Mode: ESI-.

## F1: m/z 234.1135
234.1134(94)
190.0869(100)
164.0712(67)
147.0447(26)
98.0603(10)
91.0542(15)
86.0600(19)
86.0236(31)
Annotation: [M-H]- of C13H17NO3, probably Phe-C4:0, CCCC(=O)NC(Cc1ccccc1)C(=O)O. Class: Carboxylic acids and derivatives. The spectrum may be mixed. Observed at 35 s. Collision energy 57.
Ranked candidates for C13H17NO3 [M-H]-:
- Phe-C4:0, CCCC(=O)NC(Cc1ccccc1)C(=O)O 0.79
- 2-(2-methylpropanoylamino)-3-phenylpropanoic acid, CC(C)C(=O)NC(Cc1ccccc1)C(=O)O 0.10
- something else 0.11
Annotated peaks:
- m/z 86.0236 C3H4NO2-
- m/z 86.0600 C4H8NO- (piece *NC(=O)CCC)
- m/z 91.0542 C7H7- (piece *Cc1ccccc1)
- m/z 98.0603 C5H8NO-
- m/z 147.0447 C9H7O2- (piece *C(Cc1ccccc1)C(=O)O)
- m/z 164.0712 C9H10NO2- (piece *NC(Cc1ccccc1)C(=O)O)
- m/z 190.0869 C11H12NO2-
- m/z 234.1134 precursor

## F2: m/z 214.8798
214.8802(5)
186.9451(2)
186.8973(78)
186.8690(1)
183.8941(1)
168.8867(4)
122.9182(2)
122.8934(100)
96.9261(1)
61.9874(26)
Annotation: Reads as inorganic or metal-containing ion. Observed at 38 s. Collision energy 57.

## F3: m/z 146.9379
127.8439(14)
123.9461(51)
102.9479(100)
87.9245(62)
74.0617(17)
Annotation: Reads as iron adduct ion (FeC2H3O4-). Observed at 35 s. Collision energy 57.

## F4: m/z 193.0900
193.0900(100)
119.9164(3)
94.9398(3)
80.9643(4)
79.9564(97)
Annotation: Ion formula probably C8H17O3S-. Observed at 38 s. Collision energy 57.
Ranked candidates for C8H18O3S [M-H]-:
- octane-1-sulfonic acid, CCCCCCCCS(=O)(=O)O 0.30
- something else 0.70
Annotated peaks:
- m/z 80.9643 HO3S-
- m/z 193.0900 precursor

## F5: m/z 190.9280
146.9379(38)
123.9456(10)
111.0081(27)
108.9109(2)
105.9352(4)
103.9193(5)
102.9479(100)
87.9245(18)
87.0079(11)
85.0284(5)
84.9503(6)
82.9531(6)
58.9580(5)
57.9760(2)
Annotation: Reads as inorganic or metal-containing ion. Observed at 34 s. Collision energy 57.

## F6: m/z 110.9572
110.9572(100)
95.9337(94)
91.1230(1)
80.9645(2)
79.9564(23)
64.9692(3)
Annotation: [M-H]- of CH4O2S2; best candidate, uncertain: (sulfanylsulfonyl)methane, CS(=O)(=O)S. Class: Sulfonyls. Observed at 36 s. Collision energy 57.
Ranked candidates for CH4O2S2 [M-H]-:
- (sulfanylsulfonyl)methane, CS(=O)(=O)S 0.53
- sulfinosulfanylmethane, CSS(=O)O 0.14
- something else 0.33

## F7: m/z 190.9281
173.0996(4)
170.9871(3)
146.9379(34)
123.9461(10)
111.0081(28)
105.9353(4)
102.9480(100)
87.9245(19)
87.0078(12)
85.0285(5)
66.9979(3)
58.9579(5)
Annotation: Reads as inorganic or metal-containing ion. Observed at 39 s. Collision energy 57.

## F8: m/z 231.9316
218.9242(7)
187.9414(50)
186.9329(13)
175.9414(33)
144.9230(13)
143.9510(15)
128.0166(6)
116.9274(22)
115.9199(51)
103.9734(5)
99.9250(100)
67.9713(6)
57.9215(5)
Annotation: Reads as inorganic or metal-containing ion. Observed at 35 s. Collision energy 57.

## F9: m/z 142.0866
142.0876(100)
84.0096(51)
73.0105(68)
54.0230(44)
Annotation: Ion formula C7H12NO2-; adduct and structure open. A better scan would help confirm this. Observed at 35 s. Collision energy 57.

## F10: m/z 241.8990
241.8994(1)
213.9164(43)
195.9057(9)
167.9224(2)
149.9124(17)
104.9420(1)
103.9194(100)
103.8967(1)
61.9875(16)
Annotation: Reads as inorganic or metal-containing ion. Observed at 39 s. Collision energy 57.

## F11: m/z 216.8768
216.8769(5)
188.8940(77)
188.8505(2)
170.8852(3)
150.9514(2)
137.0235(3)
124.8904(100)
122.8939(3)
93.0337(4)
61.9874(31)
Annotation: Reads as inorganic or metal-containing ion. Observed at 39 s. Collision energy 57.

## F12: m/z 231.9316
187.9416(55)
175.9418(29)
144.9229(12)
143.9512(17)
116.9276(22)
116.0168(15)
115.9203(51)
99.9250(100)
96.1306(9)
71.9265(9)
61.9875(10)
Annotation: Reads as inorganic or metal-containing ion. Observed at 40 s. Collision energy 57.

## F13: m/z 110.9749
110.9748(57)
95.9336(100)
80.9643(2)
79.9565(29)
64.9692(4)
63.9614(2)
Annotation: Reads as inorganic or metal-containing ion. The spectrum may be mixed. Observed at 36 s. Collision energy 57.

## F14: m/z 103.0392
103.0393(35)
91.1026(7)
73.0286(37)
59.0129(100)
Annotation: Ion formula C4H7O3-; adduct and structure open. A better scan would help confirm this. Observed at 36 s. Collision energy 57.
Annotated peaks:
- m/z 59.0129 C2H3O2-
- m/z 73.0286 C3H5O2-
- m/z 103.0393 precursor

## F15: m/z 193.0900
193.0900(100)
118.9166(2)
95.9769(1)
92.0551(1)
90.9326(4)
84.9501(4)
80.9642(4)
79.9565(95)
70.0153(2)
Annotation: [M-H]- of C8H18O3S; best candidate, uncertain: octane-1-sulfonic acid, CCCCCCCCS(=O)(=O)O. Class: Organic sulfonic acids and derivatives. Observed at 34 s. Collision energy 57.
Ranked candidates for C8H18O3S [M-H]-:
- octane-1-sulfonic acid, CCCCCCCCS(=O)(=O)O 0.52
- something else 0.48
Annotated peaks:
- m/z 80.9642 HO3S-
- m/z 193.0900 precursor

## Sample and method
Instrument: Thermo Q Exactive HF hybrid Orbitrap
Preparation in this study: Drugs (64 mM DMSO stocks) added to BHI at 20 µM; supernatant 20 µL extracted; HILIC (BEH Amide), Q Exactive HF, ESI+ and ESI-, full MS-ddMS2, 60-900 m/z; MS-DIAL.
Run type: medium control
Treatment: Praziquantel
Dose: 20 µM
Material: bacterial growth medium
Medium: Brain Heart Infusion
Project: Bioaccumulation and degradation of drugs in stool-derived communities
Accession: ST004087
